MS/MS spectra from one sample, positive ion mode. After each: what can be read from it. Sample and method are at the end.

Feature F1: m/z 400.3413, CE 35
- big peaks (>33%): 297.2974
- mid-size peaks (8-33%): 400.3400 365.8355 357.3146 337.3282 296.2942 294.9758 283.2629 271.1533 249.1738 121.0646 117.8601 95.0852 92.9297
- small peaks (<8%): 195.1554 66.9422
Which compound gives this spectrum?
Best ion formula, uncertain: C23H46NO4+. A better scan would help confirm this. Eluted at 2.4 min.

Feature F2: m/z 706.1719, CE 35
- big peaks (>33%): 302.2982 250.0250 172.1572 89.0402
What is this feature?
Likely siloxane background ion. A better scan would help confirm this. Estimated probability 0.93. Eluted at 2.4 min.

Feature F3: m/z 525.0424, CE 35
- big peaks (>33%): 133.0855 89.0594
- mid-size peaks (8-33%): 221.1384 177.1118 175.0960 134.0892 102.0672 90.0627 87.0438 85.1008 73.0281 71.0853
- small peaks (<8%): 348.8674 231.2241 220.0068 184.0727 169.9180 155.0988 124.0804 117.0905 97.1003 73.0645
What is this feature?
Fragments with one fitting formula: 117.0905 C6H13O2+, 97.1003 C7H13+, 89.0594 C4H9O2+, 87.0438 C4H7O2+, 85.1008 C6H13+, 73.0645 C4H9O+, 73.0281 C3H5O2+, 71.0853 C5H11+. Often a marker: 89.0594 (polyethylene glycol unit); isomers are possible. No formula scored well. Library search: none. The spectrum may be mixed. Eluted at 2.4 min.

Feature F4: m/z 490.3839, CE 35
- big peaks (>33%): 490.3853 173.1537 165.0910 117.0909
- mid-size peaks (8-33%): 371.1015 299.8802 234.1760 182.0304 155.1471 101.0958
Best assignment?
Fragments with one fitting formula: 173.1537 C10H21O2+, 165.0910 C10H13O2+, 117.0909 C6H13O2+, 101.0958 C6H13O+. No formula scored well. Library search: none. Eluted at 2.4 min.

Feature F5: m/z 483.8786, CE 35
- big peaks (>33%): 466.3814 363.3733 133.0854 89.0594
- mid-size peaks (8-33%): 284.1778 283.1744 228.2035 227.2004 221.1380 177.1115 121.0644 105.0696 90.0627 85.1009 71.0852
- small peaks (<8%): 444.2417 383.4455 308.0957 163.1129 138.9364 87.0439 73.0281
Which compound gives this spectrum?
Fragments with one fitting formula: 121.0644 C8H9O+, 105.0696 C8H9+, 89.0594 C4H9O2+, 87.0439 C4H7O2+, 85.1009 C6H13+, 73.0281 C3H5O2+, 71.0852 C5H11+. Often a marker: 89.0594 (polyethylene glycol unit); isomers are possible. No formula scored well. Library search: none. The spectrum may be mixed. Eluted at 2.4 min.

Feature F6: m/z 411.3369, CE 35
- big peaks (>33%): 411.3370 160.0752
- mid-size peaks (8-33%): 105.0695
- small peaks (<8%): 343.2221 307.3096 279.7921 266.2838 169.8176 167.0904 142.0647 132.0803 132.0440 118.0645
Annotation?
Tentative formulas, best first: C27H43N2O+ (score 0.62, explains 77%). If right, neutral C27H42N2O, [M+H]+. Under C27H43N2O+: fragments: 307.3096 C20H39N2+, 266.2838 C18H36N+, 160.0752 C10H10NO+, 142.0647 C10H8N+, 132.0803 C9H10N+, 132.0440 C8H6NO+, 118.0645 C8H8N+, 105.0695 C8H9+. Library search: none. Eluted at 2.5 min.

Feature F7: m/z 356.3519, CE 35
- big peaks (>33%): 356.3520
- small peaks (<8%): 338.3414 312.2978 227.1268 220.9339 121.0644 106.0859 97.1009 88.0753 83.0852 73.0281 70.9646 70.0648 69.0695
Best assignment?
Ion formula C22H46NO2+; adduct and structure open. A better scan would help confirm this. Estimated probability 0.90. Eluted at 2.5 min.
Peak assignments: 69.0695 = C5H9+; 70.0648 = C4H8N+; 73.0281 = C3H5O2+; 83.0852 = C6H11+; 88.0753 = C4H10NO+; 97.1009 = C7H13+; 106.0859 = C4H12NO2+; 338.3414 = C22H44NO+ loss of H2O; 356.3520 = C22H46NO2+ (precursor)

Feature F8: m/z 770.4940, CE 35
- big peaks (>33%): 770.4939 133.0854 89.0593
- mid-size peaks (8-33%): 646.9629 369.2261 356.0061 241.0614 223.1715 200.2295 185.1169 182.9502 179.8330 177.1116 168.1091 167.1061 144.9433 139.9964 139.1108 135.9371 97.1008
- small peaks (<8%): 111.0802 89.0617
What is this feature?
Likely Monactin, CCC1CC2CCC(O2)C(C)C(=O)OC(C)CC2CCC(O2)C(C)C(=O)OC(C)CC2CCC(O2)C(C)C(=O)OC(C)CC2CCC(O2)C(C)C(=O)O1 (C41H66O12, [M+NH4]+). What was isolated is the M+2 isotope of that ion. Estimated probability 0.72. The spectrum may be mixed. Eluted at 2.5 min.

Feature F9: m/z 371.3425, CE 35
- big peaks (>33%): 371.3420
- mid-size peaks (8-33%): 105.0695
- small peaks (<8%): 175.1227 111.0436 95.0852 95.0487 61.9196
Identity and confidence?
Fragments with one fitting formula: 111.0436 C6H7O2+, 105.0695 C8H9+, 95.0852 C7H11+, 95.0487 C6H7O+. No formula scored well. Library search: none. Eluted at 2.5 min.

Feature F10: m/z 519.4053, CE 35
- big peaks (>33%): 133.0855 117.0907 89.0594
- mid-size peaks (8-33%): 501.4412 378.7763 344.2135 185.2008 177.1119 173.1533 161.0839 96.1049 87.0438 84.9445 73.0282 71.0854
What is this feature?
Fragments with one fitting formula: 173.1533 C10H21O2+, 117.0907 C6H13O2+, 89.0594 C4H9O2+, 87.0438 C4H7O2+, 73.0282 C3H5O2+, 71.0854 C5H11+. Often a marker: 89.0594 (polyethylene glycol unit); isomers are possible. No formula scored well. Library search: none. The spectrum may be mixed. Eluted at 2.5 min.

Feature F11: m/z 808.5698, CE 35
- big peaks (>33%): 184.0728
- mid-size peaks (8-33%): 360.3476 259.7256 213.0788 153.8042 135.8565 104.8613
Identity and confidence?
Best ion formula, uncertain: C42H83NO11P+. Estimated probability 0.59. Eluted at 2.5 min.
Ranked candidates for C42H82NO11P [M+H]+: CCCCCCCCCCCCCCCC(=O)OCC(COP(=O)([O-])OCC[N+](C)(C)C)OC(=O)CCCCCCCC1OOC(CCCCCCCC)O1 0.43; not listed 0.57
Peak assignments: 184.0728 = C5H15NO4P+

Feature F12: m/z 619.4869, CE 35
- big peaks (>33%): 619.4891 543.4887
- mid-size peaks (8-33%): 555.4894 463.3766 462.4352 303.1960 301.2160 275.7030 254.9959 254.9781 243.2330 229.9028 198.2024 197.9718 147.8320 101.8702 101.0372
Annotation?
Best ion formula, uncertain: C36H68NaO6+. A better scan would help confirm this. The spectrum may be mixed. Eluted at 2.5 min.

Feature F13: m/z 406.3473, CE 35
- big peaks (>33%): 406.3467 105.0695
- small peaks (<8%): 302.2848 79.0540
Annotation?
Fragments with one fitting formula: 105.0695 C8H9+. Tentative formulas, best first: C29H44N+ (score 0.10, explains 63%). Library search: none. Eluted at 2.5 min.

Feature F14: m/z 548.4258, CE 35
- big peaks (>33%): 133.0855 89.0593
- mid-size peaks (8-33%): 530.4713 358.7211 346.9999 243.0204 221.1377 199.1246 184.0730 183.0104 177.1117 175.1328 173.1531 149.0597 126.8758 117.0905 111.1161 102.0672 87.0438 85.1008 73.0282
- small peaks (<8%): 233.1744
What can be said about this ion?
Fragments with one fitting formula: 173.1531 C10H21O2+, 117.0905 C6H13O2+, 111.1161 C8H15+, 89.0593 C4H9O2+, 87.0438 C4H7O2+, 85.1008 C6H13+, 73.0282 C3H5O2+. Often a marker: 89.0593 (polyethylene glycol unit); isomers are possible. No formula scored well. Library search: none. The spectrum may be mixed. Eluted at 2.5 min.

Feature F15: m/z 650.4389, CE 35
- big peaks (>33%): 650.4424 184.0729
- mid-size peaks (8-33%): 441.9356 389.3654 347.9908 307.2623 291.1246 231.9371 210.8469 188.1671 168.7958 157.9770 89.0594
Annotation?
Best ion formula, uncertain: C33H65NO9P+. Likely class: Glycerophospholipids. Estimated probability 0.85. Eluted at 2.5 min.
Peak assignments: 184.0729 = C5H15NO4P+; 307.2623 = C20H35O2+; 650.4424 = C33H65NO9P+ (precursor)

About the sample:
Species: Homo sapiens
Acquired on: Obitrap ID-X Tribrid
Study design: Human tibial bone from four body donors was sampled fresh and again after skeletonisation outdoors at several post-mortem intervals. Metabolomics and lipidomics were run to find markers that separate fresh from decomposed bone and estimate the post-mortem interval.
Decomposition stage: Skeletonised
Method: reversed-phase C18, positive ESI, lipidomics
Material: tibial bone
Clinical group: deceased body donor
Time: 219 days post-mortem
Project: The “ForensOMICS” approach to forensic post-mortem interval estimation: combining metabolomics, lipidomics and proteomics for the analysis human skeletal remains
